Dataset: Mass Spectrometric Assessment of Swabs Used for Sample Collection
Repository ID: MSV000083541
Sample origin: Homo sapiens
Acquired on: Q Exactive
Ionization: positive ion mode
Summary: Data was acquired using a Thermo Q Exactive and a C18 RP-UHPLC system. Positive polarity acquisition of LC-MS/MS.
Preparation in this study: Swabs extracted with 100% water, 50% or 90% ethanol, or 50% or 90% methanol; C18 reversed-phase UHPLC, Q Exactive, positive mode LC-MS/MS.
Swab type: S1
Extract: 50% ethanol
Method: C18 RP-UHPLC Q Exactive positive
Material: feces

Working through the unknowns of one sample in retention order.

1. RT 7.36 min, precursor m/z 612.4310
strong (>30%): 227.201 [C14H27O2+] 87.044 [C4H7O2+]
medium (5-30%): 115.076 [C6H11O2+] 89.060 [C4H9O2+] 73.029 [C3H5O2+] 133.086 228.204 57.070 [C4H9+]
weak (<5%): 71.086 [C5H11+] 85.101 [C6H13+] 177.112 95.086
Annotation?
Tentatively CCCCCCCCCCCC(=O)OCCOCCOCCOCCOCCOCCOCCOCCOC(C)=O or a related isomer (C30H58O11, [M+NH4]+). Likely class: Fatty Acyls. (p = 0.65).
Chance of each structure for C30H58O11 [M+NH4]+: CCCCCCCCCCCC(=O)OCCOCCOCCOCCOCCOCCOCCOCCOC(C)=O: 65% | CCCCCCCCCCCC(=O)OCCOCCOCCOCCOCCOCCOCCOCCC(=O)OC: 5% | none of these: 30%

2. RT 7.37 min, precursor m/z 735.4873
strong (>30%): 735.488 [C36H72NaO13+ precursor]
medium (5-30%): 89.060 [C4H9O2+] 133.086 87.044 [C4H7O2+]
weak (<5%): 507.280 [C22H44NaO11+] 57.070 [C4H9+] 81.070 [C6H9+] 73.029 [C3H5O2+] 71.086 [C5H11+] 67.055 [C5H7+] 95.086 [C7H11+] 79.055 [C6H7+] 131.086 [C10H11+] 133.101 255.233 [C16H31O2+] 177.113 119.086 [C9H11+] 93.070 [C7H9+] 73.065 [C4H9O+] 129.070 [C10H9+] 107.086 [C8H11+] 71.050 [C4H7O+]
What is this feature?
Tentatively CCCCCCCCCCCCCC(=O)OCCOCCOCCOCCOCCOCCOCCOCCOCCOCCOCCO or a related isomer (C36H72O13, [M+Na]+). Likely class: Fatty Acyls. This ion alone may not settle the call. (p = 0.65)

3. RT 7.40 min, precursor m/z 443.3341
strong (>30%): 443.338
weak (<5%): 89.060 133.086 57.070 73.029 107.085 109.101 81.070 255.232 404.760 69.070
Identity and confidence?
Ranked ion formulas (unconfirmed): C23H48NaO6+, score 0.18. Low-mass fragments fit 109.101 C8H13+, 107.085 C8H11+, 89.060 C4H9O2+, 81.070 C6H9+, 73.029 C3H5O2+, 69.070 C5H9+, 57.070 C4H9+. Often a marker: 89.060 (polyethylene glycol unit); isomers are possible.

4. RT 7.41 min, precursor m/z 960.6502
strong (>30%): 227.201 [C14H27O2+] 215.128 [C11H19O4+]
medium (5-30%): 89.060 [C4H9O2+] 133.086 228.205 259.154 [C13H23O5+] 87.044 [C4H7O2+]
weak (<5%): 73.029 [C3H5O2+] 97.101 [C7H13+] 81.070 [C6H9+] 95.086 107.086 125.096 303.181 91.054 57.070 79.054
Identity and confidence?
Best ion formula, uncertain: C47H94NO18+. (p = 0.54).
Chance of each structure for C47H90O18 [M+NH4]+: CCCCCCCCCCCC(=O)OCCOCCOCCOCCOCCOCCOCCOCCOCCOCCOCCOCCOCCOC(=O)CCCCCCCC(=O)O (in silico): 14% | none of these: 86%

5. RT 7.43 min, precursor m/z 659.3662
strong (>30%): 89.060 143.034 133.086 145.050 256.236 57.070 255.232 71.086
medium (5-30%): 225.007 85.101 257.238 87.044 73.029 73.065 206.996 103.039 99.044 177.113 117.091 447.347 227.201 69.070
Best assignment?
Low-mass fragments fit 145.050 C6H9O4+, 143.034 C6H7O4+, 117.091 C6H13O2+, 103.039 C4H7O3+, 99.044 C5H7O2+, 89.060 C4H9O2+, 87.044 C4H7O2+, 85.101 C6H13+, 73.065 C4H9O+, 73.029 C3H5O2+, 71.086 C5H11+, 69.070 C5H9+, 57.070 C4H9+. Often a marker: 89.060 (polyethylene glycol unit); isomers are possible.

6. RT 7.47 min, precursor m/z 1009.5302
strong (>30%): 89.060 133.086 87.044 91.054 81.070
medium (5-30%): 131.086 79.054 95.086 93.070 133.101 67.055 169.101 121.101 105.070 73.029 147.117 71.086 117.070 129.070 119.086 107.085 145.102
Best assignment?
Low-mass fragments fit 169.101 C13H13+, 147.117 C11H15+, 145.102 C11H13+, 131.086 C10H11+, 129.070 C10H9+, 121.101 C9H13+, 119.086 C9H11+, 117.070 C9H9+, 107.085 C8H11+, 105.070 C8H9+, 95.086 C7H11+, 93.070 C7H9+, 91.054 C7H7+, 89.060 C4H9O2+, 87.044 C4H7O2+, 81.070 C6H9+, 79.054 C6H7+, 73.029 C3H5O2+, 71.086 C5H11+, 67.055 C5H7+. Often a marker: 91.054 (benzyl or tropylium), 89.060 (polyethylene glycol unit); isomers are possible.

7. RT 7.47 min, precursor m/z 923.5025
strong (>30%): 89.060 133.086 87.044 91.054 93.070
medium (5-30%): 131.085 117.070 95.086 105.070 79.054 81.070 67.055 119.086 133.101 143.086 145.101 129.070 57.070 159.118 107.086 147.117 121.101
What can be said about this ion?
Low-mass fragments fit 147.117 C11H15+, 145.101 C11H13+, 143.086 C11H11+, 131.085 C10H11+, 129.070 C10H9+, 121.101 C9H13+, 119.086 C9H11+, 117.070 C9H9+, 107.086 C8H11+, 105.070 C8H9+, 95.086 C7H11+, 93.070 C7H9+, 91.054 C7H7+, 89.060 C4H9O2+, 87.044 C4H7O2+, 81.070 C6H9+, 79.054 C6H7+, 67.055 C5H7+, 57.070 C4H9+. Often a marker: 91.054 (benzyl or tropylium), 89.060 (polyethylene glycol unit); isomers are possible.

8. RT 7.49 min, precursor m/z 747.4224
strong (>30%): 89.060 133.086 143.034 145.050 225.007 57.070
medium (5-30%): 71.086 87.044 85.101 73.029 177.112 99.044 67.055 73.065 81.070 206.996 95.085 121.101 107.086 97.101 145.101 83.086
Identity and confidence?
Low-mass fragments fit 145.101 C11H13+, 145.050 C6H9O4+, 143.034 C6H7O4+, 121.101 C9H13+, 107.086 C8H11+, 99.044 C5H7O2+, 97.101 C7H13+, 95.085 C7H11+, 89.060 C4H9O2+, 87.044 C4H7O2+, 85.101 C6H13+, 83.086 C6H11+, 81.070 C6H9+, 73.065 C4H9O+, 73.029 C3H5O2+, 71.086 C5H11+, 67.055 C5H7+, 57.070 C4H9+. Often a marker: 89.060 (polyethylene glycol unit); isomers are possible.
